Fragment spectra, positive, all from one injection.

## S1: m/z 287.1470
107.049, 0.326 C7H7O+ | 129.055, 0.041 C6H9O3+ | 135.080, 0.169 C9H11O+ |
137.060, 0.046 C8H9O2+ | 163.075, 0.534 | 164.079, 0.065 |
167.070, 1.000 C9H11O3+ | 168.074, 0.106 | 193.086, 0.086 C11H13O3+ loss of C3H10O3 |
195.102, 0.377 C11H15O3+ loss of C3H8O3 | 196.105, 0.063 | 211.096, 0.086 C11H15O4+ loss of C3H8O2 |
213.112, 0.326 C11H17O4+ loss of C3H6O2 | 214.116, 0.053 | 253.106, 0.043 C13H17O5+ loss of CH6O
ID: Likely formula C14H22O6 ([M+H]+, ion C14H23O6+). Retention 116 s.
Possible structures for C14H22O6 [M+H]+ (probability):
- COc1cc(CCCO)cc(OC)c1OC(CO)CO (0.14)
- none of these (0.86)

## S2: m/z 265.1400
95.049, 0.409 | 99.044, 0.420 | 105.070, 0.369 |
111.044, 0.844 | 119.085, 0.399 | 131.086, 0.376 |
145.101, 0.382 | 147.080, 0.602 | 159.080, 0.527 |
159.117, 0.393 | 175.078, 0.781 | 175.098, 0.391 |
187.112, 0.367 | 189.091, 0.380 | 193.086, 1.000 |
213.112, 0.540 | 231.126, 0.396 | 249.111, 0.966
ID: Tentative formulas, best first: C13H22NaO4+ (score 0.10, explains 85%). Retention 120 s.

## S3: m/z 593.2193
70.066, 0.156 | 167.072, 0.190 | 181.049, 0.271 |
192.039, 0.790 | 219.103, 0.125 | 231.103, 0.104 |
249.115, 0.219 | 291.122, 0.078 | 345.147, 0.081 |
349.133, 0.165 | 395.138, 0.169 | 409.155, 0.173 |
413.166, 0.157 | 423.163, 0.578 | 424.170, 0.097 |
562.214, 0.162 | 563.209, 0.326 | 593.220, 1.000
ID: Mass differences fit CH2O to 563.209. Small ions: 70.066 C4H8N+. Commonly read as 70.066 (proline immonium), though other structures fit. Retention 121 s.

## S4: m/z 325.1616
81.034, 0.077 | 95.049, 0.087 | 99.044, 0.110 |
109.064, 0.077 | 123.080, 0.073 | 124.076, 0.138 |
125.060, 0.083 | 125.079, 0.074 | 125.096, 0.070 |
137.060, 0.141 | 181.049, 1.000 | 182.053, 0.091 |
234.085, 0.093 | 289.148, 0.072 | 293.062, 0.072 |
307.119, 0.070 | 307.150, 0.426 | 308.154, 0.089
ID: Mass differences fit H2O to 307.150. Retention 121 s.

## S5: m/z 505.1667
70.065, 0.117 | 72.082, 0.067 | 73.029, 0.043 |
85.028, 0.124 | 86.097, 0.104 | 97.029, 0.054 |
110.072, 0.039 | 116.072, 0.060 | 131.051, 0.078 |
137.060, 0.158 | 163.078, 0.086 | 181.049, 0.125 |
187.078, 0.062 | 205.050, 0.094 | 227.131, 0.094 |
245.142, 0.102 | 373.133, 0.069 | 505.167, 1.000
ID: Small ions: 116.072 C5H10NO2+, 86.097 C5H12N+, 85.028 C4H5O2+, 73.029 C3H5O2+, 72.082 C4H10N+, 70.065 C4H8N+. Commonly read as 86.097 (leucine or isoleucine immonium), 70.065 (proline immonium), though other structures fit. Retention 122 s.

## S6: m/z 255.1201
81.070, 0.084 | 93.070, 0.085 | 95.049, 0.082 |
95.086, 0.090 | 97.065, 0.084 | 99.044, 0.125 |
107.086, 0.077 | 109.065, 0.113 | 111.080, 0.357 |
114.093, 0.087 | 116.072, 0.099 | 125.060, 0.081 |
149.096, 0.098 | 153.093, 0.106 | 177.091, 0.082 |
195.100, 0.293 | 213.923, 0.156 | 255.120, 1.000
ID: Mass differences fit C2H4O2 to 195.100. Small ions: 116.072 C5H10NO2+, 95.086 C7H11+, 93.070 C7H9+, 81.070 C6H9+. Retention 123 s.

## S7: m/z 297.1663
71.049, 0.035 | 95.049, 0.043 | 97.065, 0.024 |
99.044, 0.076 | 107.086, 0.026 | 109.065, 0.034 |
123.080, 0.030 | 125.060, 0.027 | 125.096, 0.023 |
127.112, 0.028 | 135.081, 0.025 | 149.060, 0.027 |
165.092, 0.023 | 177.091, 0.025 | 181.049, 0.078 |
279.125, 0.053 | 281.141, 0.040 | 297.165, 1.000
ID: Small ions: 107.086 C8H11+. Retention 124 s.

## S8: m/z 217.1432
55.055, 0.570 C4H7+ | 57.034, 0.284 C3H5O+ | 67.054, 0.203 C5H7+ |
69.070, 0.128 C5H9+ | 79.054, 0.404 C6H7+ | 81.070, 0.208 C6H9+ |
83.049, 0.070 C5H7O+ | 83.086, 0.379 C6H11+ | 97.101, 1.000 C7H13+ |
98.104, 0.086 | 107.085, 0.407 C8H11+ | 121.065, 0.081 C8H9O+ loss of C3H12O3 |
125.096, 0.645 | 143.107, 0.084 C8H15O2+ loss of C3H6O2 | 149.060, 0.073 |
172.953, 0.078 | 194.944, 0.298 | 217.143, 0.958 C11H21O4+ precursor
ID: A weak lead: MG 8:0;O, C11H22O5, [M+H-H2O]+. Retention 124 s.

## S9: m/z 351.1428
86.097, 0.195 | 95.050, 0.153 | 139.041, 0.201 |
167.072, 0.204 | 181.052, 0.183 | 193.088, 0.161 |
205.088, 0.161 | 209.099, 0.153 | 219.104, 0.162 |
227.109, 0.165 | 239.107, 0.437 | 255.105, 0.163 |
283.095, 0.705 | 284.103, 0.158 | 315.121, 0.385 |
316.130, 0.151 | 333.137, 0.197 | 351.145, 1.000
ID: Mass differences fit 2 H2O to 315.121. Small ions: 95.050 C6H7O+, 86.097 C5H12N+. Commonly read as 86.097 (leucine or isoleucine immonium), though other structures fit. Retention 124 s.

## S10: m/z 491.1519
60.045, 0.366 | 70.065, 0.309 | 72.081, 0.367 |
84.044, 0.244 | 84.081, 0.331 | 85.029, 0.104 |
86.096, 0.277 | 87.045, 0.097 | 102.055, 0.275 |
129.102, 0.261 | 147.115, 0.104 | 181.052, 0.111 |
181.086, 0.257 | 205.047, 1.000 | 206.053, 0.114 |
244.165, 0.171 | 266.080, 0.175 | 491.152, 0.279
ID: Small ions: 102.055 C4H8NO2+, 87.045 C4H7O2+, 86.096 C5H12N+, 85.029 C4H5O2+, 84.081 C5H10N+, 84.044 C4H6NO+, 72.081 C4H10N+, 70.065 C4H8N+, 60.045 C2H6NO+. Commonly read as 86.096 (leucine or isoleucine immonium), 84.081 (lysine or pipecolate immonium), 84.044 (glutamate or glutamine fragment), though other structures fit. Retention 125 s.

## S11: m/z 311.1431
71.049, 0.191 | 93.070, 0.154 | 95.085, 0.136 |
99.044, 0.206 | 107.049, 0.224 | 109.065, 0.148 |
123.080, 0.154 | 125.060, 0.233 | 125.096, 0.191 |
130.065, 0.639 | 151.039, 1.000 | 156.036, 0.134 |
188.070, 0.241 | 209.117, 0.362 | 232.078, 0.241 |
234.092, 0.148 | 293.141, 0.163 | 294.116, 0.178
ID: Mass differences fit NH3 to 294.116. Small ions: 130.065 C9H8N+, 95.085 C7H11+, 93.070 C7H9+. Commonly read as 130.065 (indole methylene), though other structures fit. Tentative formulas, best first: C15H23N2O3S+ (score 0.41, explains 92%). Retention 125 s.

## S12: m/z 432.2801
87.044, 0.056 C4H7O2+ | 89.060, 1.000 C4H9O2+ | 133.086, 0.660 C6H13O3+ |
134.089, 0.048 | 177.112, 0.170 C8H17O4+ | 415.254, 0.128 C18H39O10+ loss of NH3
ID: Likely Nonaethylene glycol, OCCOCCOCCOCCOCCOCCOCCOCCOCCO (C18H38O10, [M+NH4]+). Retention 127 s.
Possible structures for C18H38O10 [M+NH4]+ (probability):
- Nonaethylene glycol, OCCOCCOCCOCCOCCOCCOCCOCCOCCO (0.88)
- none of these (0.12)

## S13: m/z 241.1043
71.049, 0.073 C4H7O+ | 95.049, 0.077 C6H7O+ | 99.044, 0.303 C5H7O2+ |
107.085, 0.045 C8H11+ | 109.065, 0.068 C7H9O+ | 119.086, 0.055 C9H11+ |
123.080, 0.075 | 125.096, 0.042 | 128.071, 0.042 |
135.080, 0.044 C9H11O+ | 140.047, 0.053 | 141.091, 0.045 C8H13O2+ |
155.070, 0.099 C8H11O3+ loss of C2H7NaO2 | 163.112, 0.047 | 181.049, 0.071 |
205.122, 0.055 | 223.132, 0.061 | 241.104, 1.000 C10H18NaO5+ precursor
ID: Tentative composition C10H18NaO5+. Retention 128 s.

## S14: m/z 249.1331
55.055, 0.164 C4H7+ | 69.070, 0.123 C5H9+ | 83.086, 1.000 C6H11+ |
84.089, 0.073 | 93.070, 0.058 C7H9+ | 95.085, 0.072 C7H11+ |
111.080, 0.598 C7H11O+ | 129.091, 0.133 C7H13O2+ | 131.086, 0.056 C10H11+ |
139.075, 0.100 C8H11O2+ | 157.086, 0.313 C8H13O3+ loss of C3H8O3 | 159.080, 0.076 C11H11O+ loss of H10O5 |
175.096, 0.947 C8H15O4+ loss of C3H6O2 | 176.100, 0.097 | 213.112, 0.845 C11H17O4+ loss of 2 H2O |
214.116, 0.132 | 231.122, 0.462 C11H19O5+ loss of H2O | 232.125, 0.076
ID: A weak lead: MG 8:1;O2, C11H20O6, [M+H]+. Retention 128 s.

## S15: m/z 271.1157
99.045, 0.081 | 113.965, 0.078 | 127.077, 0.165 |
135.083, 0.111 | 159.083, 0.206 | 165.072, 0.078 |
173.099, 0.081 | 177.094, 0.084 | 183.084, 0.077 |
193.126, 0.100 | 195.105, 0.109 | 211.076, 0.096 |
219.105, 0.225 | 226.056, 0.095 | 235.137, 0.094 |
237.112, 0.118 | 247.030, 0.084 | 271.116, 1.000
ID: Ion formula C11H20NaO6+; adduct and structure open. This ion alone may not settle the call. Retention 130 s.

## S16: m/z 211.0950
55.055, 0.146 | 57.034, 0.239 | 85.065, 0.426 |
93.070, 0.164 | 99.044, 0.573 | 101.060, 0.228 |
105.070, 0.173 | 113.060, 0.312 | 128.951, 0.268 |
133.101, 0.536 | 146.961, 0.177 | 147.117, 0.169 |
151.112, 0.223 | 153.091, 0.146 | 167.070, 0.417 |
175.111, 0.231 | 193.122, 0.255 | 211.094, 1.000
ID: Tentative formulas, best first: C11H15O4+ (score 0.76, explains 80%). If right, neutral C11H14O4, [M+H]+. If C11H15O4+: assigned ions: 167.070 C9H11O3+, 153.091 C9H13O2+, 133.101 C10H13+, 113.060 C6H9O2+, 105.070 C8H9+, 101.060 C5H9O2+, 99.044 C5H7O2+, 93.070 C7H9+, 85.065 C5H9O+, 57.034 C3H5O+, 55.055 C4H7+. Retention 130 s.

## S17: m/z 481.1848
70.065, 0.081 | 86.097, 0.041 | 137.060, 1.000 C8H9O2+ |
138.063, 0.092 | 159.076, 0.119 | 161.059, 0.049 C10H9O2+ |
167.070, 0.053 C9H11O3+ | 176.103, 0.083 | 181.052, 0.041 |
239.088, 0.126 | 265.085, 0.127 C17H13O3+ | 267.156, 0.502 |
285.111, 0.103 C17H17O4+ | 297.111, 0.182 C18H17O4+ | 315.121, 0.137 C18H19O5+
ID: Tentative composition C27H29O8+. A better scan would help confirm this. Retention 132 s.

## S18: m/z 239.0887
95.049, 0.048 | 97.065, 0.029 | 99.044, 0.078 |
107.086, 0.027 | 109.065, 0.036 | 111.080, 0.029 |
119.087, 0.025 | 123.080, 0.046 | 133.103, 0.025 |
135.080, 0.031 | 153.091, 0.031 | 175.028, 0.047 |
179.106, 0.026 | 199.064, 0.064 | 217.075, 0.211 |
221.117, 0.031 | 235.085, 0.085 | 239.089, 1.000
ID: Tentative composition C10H16NaO5+. A better scan would help confirm this. Retention 133 s.

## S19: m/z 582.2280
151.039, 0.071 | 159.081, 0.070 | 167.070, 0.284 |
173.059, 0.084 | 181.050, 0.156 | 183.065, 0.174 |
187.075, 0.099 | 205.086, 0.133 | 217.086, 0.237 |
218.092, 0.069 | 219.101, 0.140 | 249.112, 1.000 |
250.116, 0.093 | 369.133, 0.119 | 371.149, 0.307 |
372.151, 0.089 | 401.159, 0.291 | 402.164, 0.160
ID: Mass differences fit C6H12O6 to 402.164. Tentative formulas, best first: C38H32NO5+ (score 0.13, explains 96%). Retention 136 s.

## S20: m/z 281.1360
71.049, 0.096 C4H7O+ | 95.049, 0.099 C6H7O+ | 99.044, 0.264 C5H7O2+ |
109.065, 0.094 C7H9O+ | 123.080, 0.088 | 127.112, 0.111 C8H15O+ |
135.080, 0.079 C9H11O+ | 137.060, 0.085 C8H9O2+ | 139.037, 0.138 C5H8NaO3+ |
139.076, 0.079 C8H11O2+ | 149.059, 0.076 C9H9O2+ | 155.107, 0.079 C9H15O2+ |
165.089, 0.197 C8H14NaO2+ | 183.101, 0.076 C10H15O3+ loss of C3H7NaO2 | 247.132, 0.087 |
263.131, 0.076 | 265.146, 0.150 | 281.135, 1.000 C13H22NaO5+ precursor
ID: Likely formula C13H22O5 ([M+Na]+, ion C13H22NaO5+). A better scan would help confirm this. Retention 137 s.

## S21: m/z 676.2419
151.039, 1.000 C8H7O3+ | 152.042, 0.095 | 153.055, 0.041 C8H9O3+ |
169.049, 0.128 C8H9O4+ | 185.081, 0.201 C9H13O4+ | 295.080, 0.072 C14H15O7+ |
313.090, 0.084 C14H17O8+
ID: Likely formula C29H38O17 ([M+NH4]+, ion C29H42NO17+). Retention 139 s.

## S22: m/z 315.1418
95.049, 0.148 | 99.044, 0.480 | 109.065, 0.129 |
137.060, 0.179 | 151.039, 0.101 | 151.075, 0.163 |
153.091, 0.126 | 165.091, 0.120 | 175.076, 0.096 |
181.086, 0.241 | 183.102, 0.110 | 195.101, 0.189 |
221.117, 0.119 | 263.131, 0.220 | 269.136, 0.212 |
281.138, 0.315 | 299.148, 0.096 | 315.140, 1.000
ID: Mass differences fit CH2O2 to 269.136, C5H8O4 to 183.102, C6H10O5 to 153.091. Retention 140 s.

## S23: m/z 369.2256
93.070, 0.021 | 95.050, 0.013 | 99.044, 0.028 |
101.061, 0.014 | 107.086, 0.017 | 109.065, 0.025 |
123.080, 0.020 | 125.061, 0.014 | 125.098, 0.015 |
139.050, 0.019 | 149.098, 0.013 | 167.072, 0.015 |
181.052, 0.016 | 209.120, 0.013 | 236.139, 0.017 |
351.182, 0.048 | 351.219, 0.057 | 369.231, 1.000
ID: Small ions: 125.061 C7H9O2+, 107.086 C8H11+, 101.061 C5H9O2+, 95.050 C6H7O+, 93.070 C7H9+. Retention 141 s.

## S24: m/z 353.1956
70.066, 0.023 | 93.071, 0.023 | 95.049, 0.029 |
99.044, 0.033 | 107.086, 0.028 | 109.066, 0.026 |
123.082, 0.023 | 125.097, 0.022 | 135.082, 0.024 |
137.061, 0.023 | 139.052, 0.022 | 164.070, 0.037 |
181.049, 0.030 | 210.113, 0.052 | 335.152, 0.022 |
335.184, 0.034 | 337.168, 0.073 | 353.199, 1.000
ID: Mass differences fit H2O to 335.184. Small ions: 109.066 C7H9O+, 107.086 C8H11+, 93.071 C7H9+, 70.066 C4H8N+. Commonly read as 70.066 (proline immonium), though other structures fit. Retention 141 s.

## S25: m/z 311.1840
69.034, 0.122 C4H5O+ | 93.070, 0.119 C7H9+ | 95.049, 0.116 C6H7O+ |
95.085, 0.125 C7H11+ | 99.044, 0.171 C5H7O2+ | 109.065, 0.129 C7H9O+ |
123.080, 0.192 | 125.060, 0.164 C7H9O2+ | 125.098, 0.115 |
151.039, 1.000 C8H7O3+ | 153.093, 0.127 | 165.091, 0.132 C10H13O2+ |
209.120, 0.172 | 211.075, 0.324 | 225.094, 0.115 |
237.091, 0.804 | 238.094, 0.149 | 311.187, 0.461 C17H27O5+ precursor
ID: Tentative composition C17H27O5+. The call may need more than this one scan. Retention 142 s.

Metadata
Species: Homo sapiens
Acquired on: Q Exactive
Preparation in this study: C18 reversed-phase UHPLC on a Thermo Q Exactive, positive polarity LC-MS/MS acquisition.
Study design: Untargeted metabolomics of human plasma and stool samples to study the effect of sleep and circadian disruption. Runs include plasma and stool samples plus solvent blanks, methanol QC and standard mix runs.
Sample metadata: material: feces; method: C18 RP-UHPLC, positive mode, Q Exactive
Data set: ONR HumanStudy
